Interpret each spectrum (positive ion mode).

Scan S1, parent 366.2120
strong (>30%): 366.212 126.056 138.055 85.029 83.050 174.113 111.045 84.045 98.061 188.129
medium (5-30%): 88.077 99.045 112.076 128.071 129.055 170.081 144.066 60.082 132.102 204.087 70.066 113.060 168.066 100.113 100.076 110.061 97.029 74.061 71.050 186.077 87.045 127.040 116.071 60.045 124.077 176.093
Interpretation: Fragments with one fitting formula: 127.040 C6H7O3+, 124.077 C7H10NO+, 116.071 C5H10NO2+, 113.060 C6H9O2+, 112.076 C6H10NO+, 111.045 C6H7O2+, 110.061 C6H8NO+, 100.113 C6H14N+, 100.076 C5H10NO+, 99.045 C5H7O2+, 98.061 C5H8NO+, 97.029 C5H5O2+, 88.077 C4H10NO+, 87.045 C4H7O2+, 85.029 C4H5O2+, 84.045 C4H6NO+, 83.050 C5H7O+, 74.061 C3H8NO+, 71.050 C4H7O+, 70.066 C4H8N+, 60.082 C3H10N+, 60.045 C2H6NO+. Commonly read as 85.029 (the acylcarnitine marker), 84.045 (glutamate or glutamine fragment), 70.066 (proline immonium), though other structures fit. Eluted at 115 s.

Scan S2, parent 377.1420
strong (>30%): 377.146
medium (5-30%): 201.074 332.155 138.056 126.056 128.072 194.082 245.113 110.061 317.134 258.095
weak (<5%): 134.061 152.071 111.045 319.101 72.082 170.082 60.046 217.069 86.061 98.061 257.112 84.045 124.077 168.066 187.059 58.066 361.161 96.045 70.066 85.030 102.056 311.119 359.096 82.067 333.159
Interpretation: Fragments with one fitting formula: 134.061 C8H8NO+, 128.072 C6H10NO2+, 126.056 C6H8NO2+, 124.077 C7H10NO+, 111.045 C6H7O2+, 110.061 C6H8NO+, 102.056 C4H8NO2+, 98.061 C5H8NO+, 96.045 C5H6NO+, 86.061 C4H8NO+, 85.030 C4H5O2+, 84.045 C4H6NO+, 72.082 C4H10N+, 70.066 C4H8N+. Commonly read as 84.045 (glutamate or glutamine fragment), 70.066 (proline immonium), though other structures fit. Eluted at 68 s.

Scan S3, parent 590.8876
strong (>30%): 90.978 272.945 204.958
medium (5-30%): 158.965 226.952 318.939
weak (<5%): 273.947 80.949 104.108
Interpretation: Reads as inorganic or metal-containing ion. Eluted at 58 s.

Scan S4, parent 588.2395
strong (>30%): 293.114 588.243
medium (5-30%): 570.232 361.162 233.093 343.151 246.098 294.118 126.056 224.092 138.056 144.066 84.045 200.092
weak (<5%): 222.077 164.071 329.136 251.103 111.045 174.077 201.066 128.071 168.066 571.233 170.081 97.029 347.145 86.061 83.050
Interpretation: Losses from the precursor: H2O to 570.232. Fragments with one fitting formula: 126.056 C6H8NO2+, 84.045 C4H6NO+. Eluted at 151 s.

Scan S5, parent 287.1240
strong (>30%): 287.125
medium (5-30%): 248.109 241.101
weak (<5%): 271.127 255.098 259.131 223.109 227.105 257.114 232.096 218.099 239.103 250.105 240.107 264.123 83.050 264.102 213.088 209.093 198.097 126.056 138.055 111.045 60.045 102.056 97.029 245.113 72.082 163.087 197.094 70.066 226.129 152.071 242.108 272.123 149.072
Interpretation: Losses from the precursor: CO to 259.131, CH2O to 257.114, CH4O to 255.098, CH2O2 + H2O to 223.109. Fragments with one fitting formula: 111.045 C6H7O2+, 102.056 C4H8NO2+, 97.029 C5H5O2+, 83.050 C5H7O+, 72.082 C4H10N+, 60.045 C2H6NO+. Eluted at 109 s.

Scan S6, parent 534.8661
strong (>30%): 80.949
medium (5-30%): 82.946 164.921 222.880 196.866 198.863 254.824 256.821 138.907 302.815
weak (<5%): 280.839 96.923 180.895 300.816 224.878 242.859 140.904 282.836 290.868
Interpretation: Reads as inorganic or metal-containing ion. Eluted at 61 s.

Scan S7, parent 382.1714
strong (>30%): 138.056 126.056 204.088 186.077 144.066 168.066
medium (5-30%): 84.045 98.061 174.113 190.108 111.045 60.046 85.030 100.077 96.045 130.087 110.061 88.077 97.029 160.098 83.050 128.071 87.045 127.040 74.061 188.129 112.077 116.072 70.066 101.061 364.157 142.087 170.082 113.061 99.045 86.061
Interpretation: [M+H]+ of C15H27NO10; a weak lead is alpha-Fucp-(1->3)-GlcpNAcOMe, COC1OC(CO)C(O)C(OC2OC(C)C(O)C(O)C2O)C1NC(C)=O or something close to it. Likely class: Organooxygen compounds. Eluted at 71 s.
Assigned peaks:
60.046 C2H6NO+
70.066 C4H8N+
74.061 C3H8NO+
83.050 C5H7O+
84.045 C4H6NO+
85.030 C4H5O2+
86.061 C4H8NO+
87.045 C4H7O2+
88.077 C4H10NO+
96.045 C5H6NO+
97.029 C5H5O2+
98.061 C5H8NO+
99.045 C5H7O2+
100.077 C5H10NO+
101.061 C5H9O2+
110.061 C6H8NO+
111.045 C6H7O2+
112.077 C6H10NO+
113.061 C6H9O2+
116.072 C5H10NO2+
126.056 C6H8NO2+
127.040 C6H7O3+
128.071 C6H10NO2+
130.087 C6H12NO2+
138.056 C7H8NO2+
142.087 C7H12NO2+
144.066 C6H10NO3+
160.098 C7H14NO3+
168.066 C8H10NO3+
170.082 C8H12NO3+
174.113 C8H16NO3+
186.077 C8H12NO4+ (C7H16O6 lost)
190.108 C8H16NO4+ (C7H12O6 lost)
204.088 C8H14NO5+ (C7H14O5 lost)

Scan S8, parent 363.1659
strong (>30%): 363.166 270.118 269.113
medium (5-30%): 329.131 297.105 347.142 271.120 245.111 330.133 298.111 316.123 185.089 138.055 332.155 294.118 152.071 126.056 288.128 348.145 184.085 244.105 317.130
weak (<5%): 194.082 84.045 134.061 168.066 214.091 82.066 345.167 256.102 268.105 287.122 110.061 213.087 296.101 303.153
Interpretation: Fragments with one fitting formula: 134.061 C8H8NO+, 126.056 C6H8NO2+, 110.061 C6H8NO+, 84.045 C4H6NO+, 82.066 C5H8N+. Eluted at 73 s.

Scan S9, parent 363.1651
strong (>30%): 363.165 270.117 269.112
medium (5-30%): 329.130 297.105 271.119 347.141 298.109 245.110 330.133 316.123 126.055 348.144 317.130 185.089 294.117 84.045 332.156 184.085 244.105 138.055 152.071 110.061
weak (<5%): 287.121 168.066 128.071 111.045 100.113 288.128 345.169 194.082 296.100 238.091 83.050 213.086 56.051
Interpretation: Fragments with one fitting formula: 111.045 C6H7O2+, 100.113 C6H14N+, 84.045 C4H6NO+, 83.050 C5H7O+, 56.051 C3H6N+. Eluted at 117 s.

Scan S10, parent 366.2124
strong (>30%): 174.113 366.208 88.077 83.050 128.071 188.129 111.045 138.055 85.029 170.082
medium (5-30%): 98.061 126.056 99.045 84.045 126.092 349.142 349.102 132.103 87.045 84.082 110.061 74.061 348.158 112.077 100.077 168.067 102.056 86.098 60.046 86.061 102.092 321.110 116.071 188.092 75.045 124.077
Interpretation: Fragments with one fitting formula: 124.077 C7H10NO+, 116.071 C5H10NO2+, 112.077 C6H10NO+, 111.045 C6H7O2+, 110.061 C6H8NO+, 102.092 C5H12NO+, 102.056 C4H8NO2+, 100.077 C5H10NO+, 99.045 C5H7O2+, 98.061 C5H8NO+, 88.077 C4H10NO+, 87.045 C4H7O2+, 86.098 C5H12N+, 86.061 C4H8NO+, 85.029 C4H5O2+, 84.082 C5H10N+, 84.045 C4H6NO+, 83.050 C5H7O+, 75.045 C3H7O2+, 74.061 C3H8NO+. Commonly read as 86.098 (leucine or isoleucine immonium), 84.082 (lysine or pipecolate immonium), 84.045 (glutamate or glutamine fragment), though other structures fit. Eluted at 146 s.

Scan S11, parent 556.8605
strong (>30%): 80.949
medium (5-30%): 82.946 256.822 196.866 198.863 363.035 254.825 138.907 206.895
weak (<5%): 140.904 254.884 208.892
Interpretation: Reads as inorganic or metal-containing ion. Eluted at 60 s.

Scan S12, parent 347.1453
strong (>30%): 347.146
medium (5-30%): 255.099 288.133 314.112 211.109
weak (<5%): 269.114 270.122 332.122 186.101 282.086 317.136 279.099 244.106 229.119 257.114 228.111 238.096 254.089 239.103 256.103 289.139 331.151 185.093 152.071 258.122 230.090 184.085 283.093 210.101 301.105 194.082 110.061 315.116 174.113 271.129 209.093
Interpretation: Losses from the precursor: CH2O to 317.136, C2H6O to 301.105, C6H10O5 to 185.093. Fragments with one fitting formula: 110.061 C6H8NO+. Eluted at 65 s.

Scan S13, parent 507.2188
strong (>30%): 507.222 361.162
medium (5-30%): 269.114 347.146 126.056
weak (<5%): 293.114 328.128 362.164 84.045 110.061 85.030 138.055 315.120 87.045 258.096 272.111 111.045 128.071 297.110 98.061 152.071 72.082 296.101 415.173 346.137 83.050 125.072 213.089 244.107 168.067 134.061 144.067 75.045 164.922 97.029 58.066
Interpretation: Tentative composition C21H35N2O12+. Eluted at 68 s.
Assigned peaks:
72.082 C4H10N+
75.045 C3H7O2+
83.050 C5H7O+
84.045 C4H6NO+
85.030 C4H5O2+
87.045 C4H7O2+
98.061 C5H8NO+
110.061 C6H8NO+
111.045 C6H7O2+
125.072 C6H9N2O+
126.056 C6H8NO2+
128.071 C6H10NO2+
134.061 C8H8NO+
138.055 C7H8NO2+
144.067 C6H10NO3+
168.067 C8H10NO3+
213.089 C9H13N2O4+
297.110 C13H17N2O6+
315.120 C13H19N2O7+ (C8H16O5 lost)
346.137 C11H24NO11+ (C10H11NO lost)
507.222 C21H35N2O12+ precursor

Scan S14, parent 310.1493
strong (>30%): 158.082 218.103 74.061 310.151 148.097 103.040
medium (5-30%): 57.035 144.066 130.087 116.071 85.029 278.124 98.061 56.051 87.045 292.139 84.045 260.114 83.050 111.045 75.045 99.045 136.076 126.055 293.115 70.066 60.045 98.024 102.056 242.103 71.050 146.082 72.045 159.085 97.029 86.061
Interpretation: Losses from the precursor: H2O to 292.139, CH4O to 278.124, C6H10O5 to 148.097, C6H12O6 to 130.087. Fragments with one fitting formula: 116.071 C5H10NO2+, 111.045 C6H7O2+, 103.040 C4H7O3+, 102.056 C4H8NO2+, 99.045 C5H7O2+, 98.061 C5H8NO+, 98.024 C4H4NO2+, 97.029 C5H5O2+, 87.045 C4H7O2+, 86.061 C4H8NO+, 85.029 C4H5O2+, 84.045 C4H6NO+, 83.050 C5H7O+, 75.045 C3H7O2+, 74.061 C3H8NO+, 72.045 C3H6NO+, 71.050 C4H7O+, 60.045 C2H6NO+. Eluted at 111 s.

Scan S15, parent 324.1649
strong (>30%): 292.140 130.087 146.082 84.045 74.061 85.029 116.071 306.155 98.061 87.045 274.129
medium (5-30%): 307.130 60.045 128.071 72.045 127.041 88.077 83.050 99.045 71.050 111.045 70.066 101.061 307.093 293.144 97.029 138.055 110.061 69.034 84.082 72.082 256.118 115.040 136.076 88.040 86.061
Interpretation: Losses from the precursor: H2O to 306.155, CH4O to 292.140. Fragments with one fitting formula: 128.071 C6H10NO2+, 116.071 C5H10NO2+, 115.040 C5H7O3+, 111.045 C6H7O2+, 110.061 C6H8NO+, 101.061 C5H9O2+, 99.045 C5H7O2+, 98.061 C5H8NO+, 97.029 C5H5O2+, 88.077 C4H10NO+, 88.040 C3H6NO2+, 87.045 C4H7O2+, 86.061 C4H8NO+, 85.029 C4H5O2+, 84.082 C5H10N+, 84.045 C4H6NO+, 83.050 C5H7O+, 74.061 C3H8NO+, 72.082 C4H10N+, 72.045 C3H6NO+, 71.050 C4H7O+, 70.066 C4H8N+, 69.034 C4H5O+, 60.045 C2H6NO+. Commonly read as 84.045 (glutamate or glutamine fragment), 70.066 (proline immonium), though other structures fit. Eluted at 120 s.

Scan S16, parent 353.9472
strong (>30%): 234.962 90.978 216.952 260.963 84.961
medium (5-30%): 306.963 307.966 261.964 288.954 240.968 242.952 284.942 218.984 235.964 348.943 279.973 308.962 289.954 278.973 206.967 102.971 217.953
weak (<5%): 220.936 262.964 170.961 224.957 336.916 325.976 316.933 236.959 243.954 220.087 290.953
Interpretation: Reads as inorganic or metal-containing ion. Eluted at 56 s.

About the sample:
Listed for the study as a whole: Synechococcus, environmental samples
Acquired on: Q Exactive
Sample metadata: method: Pos mode, MS2
Title: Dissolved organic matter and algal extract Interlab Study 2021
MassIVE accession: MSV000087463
